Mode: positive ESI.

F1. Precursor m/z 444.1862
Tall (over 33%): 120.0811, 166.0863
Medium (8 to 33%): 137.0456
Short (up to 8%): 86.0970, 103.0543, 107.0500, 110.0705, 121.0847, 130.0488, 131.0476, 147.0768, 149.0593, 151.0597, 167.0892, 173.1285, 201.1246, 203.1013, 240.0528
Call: Mass differences fit C12H20O10 to 120.0811. Low-mass fragments fit 137.0456 C5H5N4O+, 120.0811 C8H10N+. Possible markers: 120.0811 (phenylalanine immonium). It comes off at 89 s.

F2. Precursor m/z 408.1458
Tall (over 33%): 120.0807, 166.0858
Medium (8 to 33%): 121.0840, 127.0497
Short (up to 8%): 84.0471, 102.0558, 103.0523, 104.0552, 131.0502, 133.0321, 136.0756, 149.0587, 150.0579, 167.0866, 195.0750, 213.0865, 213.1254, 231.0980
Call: Low-mass fragments fit 127.0497 C5H7N2O2+, 120.0807 C8H10N+. Possible markers: 120.0807 (phenylalanine immonium). It comes off at 90 s.

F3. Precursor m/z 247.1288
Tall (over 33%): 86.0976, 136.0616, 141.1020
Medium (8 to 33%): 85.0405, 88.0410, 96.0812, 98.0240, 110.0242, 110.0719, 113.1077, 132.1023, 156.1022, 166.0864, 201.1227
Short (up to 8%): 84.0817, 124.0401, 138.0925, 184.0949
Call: Composition C10H19N2O5+; not identified further. Likely class: Carboxylic acids and derivatives. It comes off at 97 s.
Assigned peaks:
- 201.1227 = C9H17N2O3+ loss of CH2O2
- 166.0864 = C9H12NO2+ loss of CH7NO3
- 156.1022 = C8H14NO2+ loss of C2H5NO3
- 141.1020 = C7H13N2O+
- 132.1023 = C6H14NO2+
- 124.0401 = C6H6NO2+
- 113.1077 = C6H13N2+
- 110.0242 = C5H4NO2+
- 98.0240 = C4H4NO2+
- 96.0812 = C6H10N+
- 85.0405 = C3H5N2O+
- 84.0817 = C5H10N+

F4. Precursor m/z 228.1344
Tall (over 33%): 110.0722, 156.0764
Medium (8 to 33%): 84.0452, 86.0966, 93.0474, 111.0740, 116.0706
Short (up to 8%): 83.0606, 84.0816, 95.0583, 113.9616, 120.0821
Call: Best ion formula, uncertain: C10H18N3O3+. Another ion of the same compound would help confirm this. It comes off at 100 s.
Assigned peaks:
- 156.0764 = C6H10N3O2+ loss of C4H8O
- 116.0706 = C5H10NO2+
- 110.0722 = C5H8N3+
- 86.0966 = C5H12N+
- 84.0816 = C5H10N+
- 84.0452 = C4H6NO+
- 83.0606 = C4H7N2+

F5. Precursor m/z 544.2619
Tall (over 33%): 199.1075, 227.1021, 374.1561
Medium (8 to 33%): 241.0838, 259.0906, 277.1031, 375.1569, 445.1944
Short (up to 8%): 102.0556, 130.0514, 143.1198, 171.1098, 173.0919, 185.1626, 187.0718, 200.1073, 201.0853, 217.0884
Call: Tentatively CC(NC(=O)C(N)C(C)C)C(=O)N1CCCC1C(=O)NC(CCC(=O)O)C(=O)NC(CCC(=O)O)C(=O)O or a related isomer (C23H37N5O10, [M+H]+). Likely class: Polypeptides. It comes off at 105 s.
Structure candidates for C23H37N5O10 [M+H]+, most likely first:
- CC(NC(=O)C(N)C(C)C)C(=O)N1CCCC1C(=O)NC(CCC(=O)O)C(=O)NC(CCC(=O)O)C(=O)O, p=0.36
- CC(N)C(=O)NC(C(=O)N1CCCC1C(=O)NC(CCC(=O)O)C(=O)NC(CCC(=O)O)C(=O)O)C(C)C (in silico), p=0.04
- none of these, p=0.60
Assigned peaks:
- 374.1561 = C15H24N3O8+
- 277.1031 = C10H17N2O7+
- 227.1021 = C10H15N2O4+
- 200.1073 = C13H14NO+
- 199.1075 = C9H15N2O3+
- 187.0718 = C7H11N2O4+
- 173.0919 = C7H13N2O3+
- 102.0556 = C4H8NO2+

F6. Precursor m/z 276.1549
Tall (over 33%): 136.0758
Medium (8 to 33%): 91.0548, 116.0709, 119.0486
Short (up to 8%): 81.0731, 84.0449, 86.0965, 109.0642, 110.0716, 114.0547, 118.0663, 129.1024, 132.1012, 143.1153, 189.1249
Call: Low-mass fragments fit 116.0709 C5H10NO2+, 91.0548 C7H7+, 86.0965 C5H12N+. Possible markers: 91.0548 (benzyl or tropylium). Candidate ion formulas, none certain: C11H22N3O5+, score 0.17. It comes off at 123 s.

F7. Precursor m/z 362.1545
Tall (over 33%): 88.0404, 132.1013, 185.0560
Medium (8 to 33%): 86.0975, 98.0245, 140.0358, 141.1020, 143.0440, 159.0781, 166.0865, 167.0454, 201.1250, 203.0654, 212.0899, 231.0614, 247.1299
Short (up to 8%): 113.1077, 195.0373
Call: Tentatively Asp-Asp-Leu, CC(C)CC(NC(=O)C(CC(=O)O)NC(=O)C(N)CC(=O)O)C(=O)O or a related isomer (C14H23N3O8, [M+H]+). Likely class: Polypeptides. It comes off at 129 s.
Structure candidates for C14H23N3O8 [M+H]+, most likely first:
- Asp-Asp-Leu, CC(C)CC(NC(=O)C(CC(=O)O)NC(=O)C(N)CC(=O)O)C(=O)O, p=0.21
- Asp-Asp-Ile, CCC(C)C(NC(=O)C(CC(=O)O)NC(=O)C(N)CC(=O)O)C(=O)O, p=0.07
- none of these, p=0.72
Assigned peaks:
- 247.1299 = C10H19N2O5+
- 231.0614 = C8H11N2O6+
- 185.0560 = C7H9N2O4+
- 167.0454 = C7H7N2O3+
- 166.0865 = C9H12NO2+
- 141.1020 = C7H13N2O+
- 132.1013 = C6H14NO2+
- 113.1077 = C6H13N2+
- 98.0245 = C4H4NO2+
- 88.0404 = C3H6NO2+
- 86.0975 = C5H12N+

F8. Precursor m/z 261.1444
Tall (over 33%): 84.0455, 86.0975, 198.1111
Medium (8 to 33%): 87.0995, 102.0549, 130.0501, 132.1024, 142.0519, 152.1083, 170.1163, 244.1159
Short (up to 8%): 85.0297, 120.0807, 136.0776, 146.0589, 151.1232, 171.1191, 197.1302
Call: Best ion formula, uncertain: C11H21N2O5+. This spectrum alone may not be enough to confirm it. It comes off at 155 s.

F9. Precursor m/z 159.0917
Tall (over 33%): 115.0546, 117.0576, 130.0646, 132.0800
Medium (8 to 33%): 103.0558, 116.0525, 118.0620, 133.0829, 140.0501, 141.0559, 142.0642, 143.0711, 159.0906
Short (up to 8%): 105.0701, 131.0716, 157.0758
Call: Best ion formula, uncertain: C10H11N2+. This spectrum alone may not be enough to confirm it. It comes off at 157 s.
Structure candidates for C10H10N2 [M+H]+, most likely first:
- Nicotyrine, Cn1cccc1-c1cccnc1, p=0.08
- 1,5-Naphthalenediamine, Nc1cccc2c(N)cccc12, p=0.04
- 2-methyl-8-quinolinamine, Cc1ccc2cccc(N)c2n1, p=0.03
- none of these, p=0.85
Assigned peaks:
- 159.0906 = precursor
- 142.0642 = C10H8N+ loss of NH3
- 132.0800 = C9H10N+ loss of HCN
- 130.0646 = C9H8N+ loss of CH3N
- 117.0576 = C8H7N+•
- 115.0546 = C9H7+ loss of CH4N2
- 105.0701 = C8H9+ loss of C2H2N2

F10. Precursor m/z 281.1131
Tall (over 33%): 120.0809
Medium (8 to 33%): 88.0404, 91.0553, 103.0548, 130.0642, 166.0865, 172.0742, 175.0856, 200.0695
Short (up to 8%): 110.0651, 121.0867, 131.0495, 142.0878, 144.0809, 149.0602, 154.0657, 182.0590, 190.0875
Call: C13H17N2O5+; most likely C13H16N2O5 as [M+H]+. No structure assigned. A better scan would help confirm this. It comes off at 165 s.
Structure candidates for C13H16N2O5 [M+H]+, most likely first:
- beta-aspartyl-phenylalanine, NC(CC(=O)NC(Cc1ccccc1)C(=O)O)C(=O)O, p=0.48
- Asp-Phe, NC(CC(=O)O)C(=O)NC(Cc1ccccc1)C(=O)O, p=0.05
- none of these, p=0.47
Assigned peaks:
- 166.0865 = C9H12NO2+
- 149.0602 = C9H9O2+
- 144.0809 = C10H10N+
- 131.0495 = C9H7O+
- 130.0642 = C9H8N+
- 120.0809 = C8H10N+
- 103.0548 = C8H7+
- 91.0553 = C7H7+
- 88.0404 = C3H6NO2+

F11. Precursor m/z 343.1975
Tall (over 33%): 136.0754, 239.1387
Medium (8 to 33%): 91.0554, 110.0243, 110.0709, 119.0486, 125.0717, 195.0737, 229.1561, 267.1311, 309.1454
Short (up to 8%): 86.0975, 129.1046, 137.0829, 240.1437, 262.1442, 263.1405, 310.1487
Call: C15H27N4O5+; most likely C15H26N4O5 as [M+H]+. No structure assigned. A better scan would help confirm this. It comes off at 179 s.
Assigned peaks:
- 239.1387 = C12H19N2O3+
- 137.0829 = C6H9N4+
- 136.0754 = C8H10NO+
- 125.0717 = C6H9N2O+
- 119.0486 = C8H7O+
- 110.0709 = C5H8N3+
- 110.0243 = C5H4NO2+
- 86.0975 = C5H12N+

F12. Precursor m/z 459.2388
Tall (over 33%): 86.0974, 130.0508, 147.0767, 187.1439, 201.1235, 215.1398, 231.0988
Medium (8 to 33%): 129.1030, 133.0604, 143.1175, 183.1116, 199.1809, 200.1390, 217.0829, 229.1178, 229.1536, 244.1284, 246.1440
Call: Low-mass fragments fit 147.0767 C5H11N2O3+. It comes off at 197 s.

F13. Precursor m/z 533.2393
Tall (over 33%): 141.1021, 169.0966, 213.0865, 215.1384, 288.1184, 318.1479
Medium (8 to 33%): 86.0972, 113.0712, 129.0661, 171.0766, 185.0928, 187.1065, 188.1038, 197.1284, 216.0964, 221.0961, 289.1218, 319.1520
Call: Low-mass fragments fit 171.0766 C7H11N2O3+, 141.1021 C7H13N2O+, 129.0661 C5H9N2O2+, 113.0712 C5H9N2O+. It comes off at 198 s.

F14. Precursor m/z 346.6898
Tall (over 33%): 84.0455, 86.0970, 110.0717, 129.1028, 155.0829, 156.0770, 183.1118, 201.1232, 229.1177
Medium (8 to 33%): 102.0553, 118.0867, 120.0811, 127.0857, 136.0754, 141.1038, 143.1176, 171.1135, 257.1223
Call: Low-mass fragments fit 143.1176 C7H15N2O+, 136.0754 C8H10NO+, 129.1028 C6H13N2O+, 120.0811 C8H10N+, 118.0867 C5H12NO2+, 110.0717 C5H8N3+, 102.0553 C4H8NO2+, 86.0970 C5H12N+. Possible markers: 136.0754 (tyrosine immonium), 120.0811 (phenylalanine immonium), 110.0717 (histidine immonium). It comes off at 200 s.

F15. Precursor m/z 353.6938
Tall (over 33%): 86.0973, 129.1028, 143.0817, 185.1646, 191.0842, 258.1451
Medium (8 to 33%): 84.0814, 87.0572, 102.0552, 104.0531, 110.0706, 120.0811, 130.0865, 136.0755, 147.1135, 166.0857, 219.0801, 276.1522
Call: Low-mass fragments fit 143.0817 C6H11N2O2+, 136.0755 C8H10NO+, 130.0865 C6H12NO2+, 129.1028 C6H13N2O+, 120.0811 C8H10N+, 102.0552 C4H8NO2+, 84.0814 C5H10N+. Possible markers: 136.0755 (tyrosine immonium), 120.0811 (phenylalanine immonium), 84.0814 (lysine or pipecolate immonium). It comes off at 203 s.

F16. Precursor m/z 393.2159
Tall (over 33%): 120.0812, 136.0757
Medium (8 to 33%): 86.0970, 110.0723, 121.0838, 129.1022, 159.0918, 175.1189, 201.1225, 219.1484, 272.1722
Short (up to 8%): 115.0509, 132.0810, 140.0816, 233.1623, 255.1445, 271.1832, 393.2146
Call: Low-mass fragments fit 159.0918 C10H11N2+, 140.0816 C6H10N3O+, 136.0757 C8H10NO+, 132.0810 C9H10N+, 129.1022 C6H13N2O+, 120.0812 C8H10N+, 86.0970 C5H12N+. Possible markers: 136.0757 (tyrosine immonium), 120.0812 (phenylalanine immonium), 86.0970 (leucine or isoleucine immonium). It comes off at 203 s.

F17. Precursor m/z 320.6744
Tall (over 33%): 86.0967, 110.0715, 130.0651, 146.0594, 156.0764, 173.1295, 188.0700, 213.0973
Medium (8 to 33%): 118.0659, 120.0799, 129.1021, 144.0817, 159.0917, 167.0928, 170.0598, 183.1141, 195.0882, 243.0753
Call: Low-mass fragments fit 110.0715 C5H8N3+, 86.0967 C5H12N+. Possible markers: 110.0715 (histidine immonium), 86.0967 (leucine or isoleucine immonium). It comes off at 206 s.

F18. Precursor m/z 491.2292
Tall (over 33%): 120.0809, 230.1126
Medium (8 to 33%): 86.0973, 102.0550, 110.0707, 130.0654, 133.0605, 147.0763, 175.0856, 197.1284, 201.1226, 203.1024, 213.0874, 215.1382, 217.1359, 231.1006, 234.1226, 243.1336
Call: Low-mass fragments fit 147.0763 C5H11N2O3+, 130.0654 C9H8N+, 120.0809 C8H10N+, 102.0550 C4H8NO2+. Possible markers: 120.0809 (phenylalanine immonium). It comes off at 207 s.

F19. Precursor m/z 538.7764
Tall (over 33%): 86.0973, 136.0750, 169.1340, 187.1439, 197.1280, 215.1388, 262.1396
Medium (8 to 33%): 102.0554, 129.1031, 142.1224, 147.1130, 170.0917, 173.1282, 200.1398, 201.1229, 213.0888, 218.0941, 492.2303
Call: Low-mass fragments fit 173.1282 C8H17N2O2+, 169.1340 C9H17N2O+, 147.1130 C6H15N2O2+, 142.1224 C8H16NO+, 102.0554 C4H8NO2+. It comes off at 207 s.

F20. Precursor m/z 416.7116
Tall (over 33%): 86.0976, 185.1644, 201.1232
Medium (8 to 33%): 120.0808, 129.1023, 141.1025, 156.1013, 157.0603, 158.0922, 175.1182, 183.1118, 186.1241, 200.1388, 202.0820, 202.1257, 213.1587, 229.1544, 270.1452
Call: Low-mass fragments fit 158.0922 C6H12N3O2+, 157.0603 C6H9N2O3+, 141.1025 C7H13N2O+, 129.1023 C6H13N2O+, 120.0808 C8H10N+. Possible markers: 120.0808 (phenylalanine immonium). It comes off at 209 s.

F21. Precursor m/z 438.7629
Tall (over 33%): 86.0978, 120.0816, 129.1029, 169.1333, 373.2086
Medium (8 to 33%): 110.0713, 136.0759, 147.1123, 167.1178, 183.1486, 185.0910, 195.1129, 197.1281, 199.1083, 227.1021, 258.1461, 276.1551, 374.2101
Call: Low-mass fragments fit 169.1333 C9H17N2O+, 167.1178 C9H15N2O+, 136.0759 C8H10NO+, 129.1029 C6H13N2O+, 110.0713 C5H8N3+. Possible markers: 136.0759 (tyrosine immonium), 110.0713 (histidine immonium). It comes off at 220 s.

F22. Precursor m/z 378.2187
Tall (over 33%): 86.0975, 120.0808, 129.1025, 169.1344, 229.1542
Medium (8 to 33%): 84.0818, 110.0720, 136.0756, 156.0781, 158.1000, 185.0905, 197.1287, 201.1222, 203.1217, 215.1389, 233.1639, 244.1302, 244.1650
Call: Low-mass fragments fit 136.0756 C8H10NO+, 129.1025 C6H13N2O+, 120.0808 C8H10N+. Possible markers: 136.0756 (tyrosine immonium), 120.0808 (phenylalanine immonium). It comes off at 221 s.

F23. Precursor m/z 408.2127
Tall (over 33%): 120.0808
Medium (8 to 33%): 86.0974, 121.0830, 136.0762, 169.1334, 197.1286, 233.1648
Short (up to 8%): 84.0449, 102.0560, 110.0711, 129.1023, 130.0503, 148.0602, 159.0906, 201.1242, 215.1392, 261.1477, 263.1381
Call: Tentatively Leu-Phe-Glu, CC(C)CC(N)C(=O)NC(Cc1ccccc1)C(=O)NC(CCC(=O)O)C(=O)O or a related isomer (C20H29N3O6, [M+H]+). It comes off at 222 s.
Structure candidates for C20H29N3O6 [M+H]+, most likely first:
- Ile-Phe-Glu, CCC(C)C(N)C(=O)NC(Cc1ccccc1)C(=O)NC(CCC(=O)O)C(=O)O, p=0.17
- Leu-Phe-Glu, CC(C)CC(N)C(=O)NC(Cc1ccccc1)C(=O)NC(CCC(=O)O)C(=O)O, p=0.12
- none of these, p=0.71
Assigned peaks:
- 233.1648 = C14H21N2O+
- 215.1392 = C10H19N2O3+
- 201.1242 = C9H17N2O3+
- 197.1286 = C10H17N2O2+
- 169.1334 = C9H17N2O+
- 148.0602 = C5H10NO4+
- 136.0762 = C8H10NO+
- 130.0503 = C5H8NO3+
- 129.1023 = C6H13N2O+
- 120.0808 = C8H10N+
- 110.0711 = C5H8N3+
- 102.0560 = C4H8NO2+
- 86.0974 = C5H12N+
- 84.0449 = C4H6NO+

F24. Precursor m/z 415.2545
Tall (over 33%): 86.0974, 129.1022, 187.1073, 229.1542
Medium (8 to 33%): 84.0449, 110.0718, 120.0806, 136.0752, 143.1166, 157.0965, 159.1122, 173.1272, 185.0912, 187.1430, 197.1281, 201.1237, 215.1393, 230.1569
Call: Tentatively CCC(C)C(NC(=O)C1CCCN1C(=O)C(NC(=O)C(N)CO)C(C)C)C(=O)O or a related isomer (C19H34N4O6, [M+H]+). It comes off at 223 s.
Structure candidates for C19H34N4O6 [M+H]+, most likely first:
- CCC(C)C(NC(=O)C1CCCN1C(=O)C(NC(=O)C(N)CO)C(C)C)C(=O)O, p=0.26
- CC(C)CC(NC(=O)C1CCCN1C(=O)C(NC(=O)C(N)CO)C(C)C)C(=O)O (in silico), p=0.06
- none of these, p=0.68
Assigned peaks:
- 229.1542 = C11H21N2O3+
- 215.1393 = C10H19N2O3+
- 201.1237 = C9H17N2O3+
- 197.1281 = C10H17N2O2+
- 187.1073 = C8H15N2O3+
- 185.0912 = C8H13N2O3+
- 159.1122 = C7H15N2O2+
- 157.0965 = C7H13N2O2+
- 136.0752 = C8H10NO+
- 129.1022 = C6H13N2O+
- 120.0806 = C8H10N+
- 110.0718 = C5H8N3+
- 86.0974 = C5H12N+
- 84.0449 = C4H6NO+

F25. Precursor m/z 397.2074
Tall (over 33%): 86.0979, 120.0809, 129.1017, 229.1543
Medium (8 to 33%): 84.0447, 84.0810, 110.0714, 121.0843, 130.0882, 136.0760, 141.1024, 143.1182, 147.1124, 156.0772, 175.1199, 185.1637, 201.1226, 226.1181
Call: Best ion formula, uncertain: C18H29N4O6+. It comes off at 223 s.
Assigned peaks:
- 229.1543 = C11H21N2O3+
- 226.1181 = C10H16N3O3+
- 201.1226 = C9H17N2O3+
- 175.1199 = C6H15N4O2+
- 156.0772 = C6H10N3O2+
- 147.1124 = C6H15N2O2+
- 143.1182 = C7H15N2O+
- 141.1024 = C7H13N2O+
- 136.0760 = C8H10NO+
- 129.1017 = C6H13N2O+
- 120.0809 = C8H10N+
- 110.0714 = C5H8N3+
- 84.0810 = C5H10N+
- 84.0447 = C4H6NO+

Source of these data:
Organism: Kyphosus vaigiensis
Acquired on: maXis
Preparation in this study: Gut section extracts analysed by untargeted LC-MS/MS on a maXis qTOF instrument; extraction blanks included.
Sample: treatment: Sargassum diet; setting: farmed; material: gut (foregut or midgut)
Study: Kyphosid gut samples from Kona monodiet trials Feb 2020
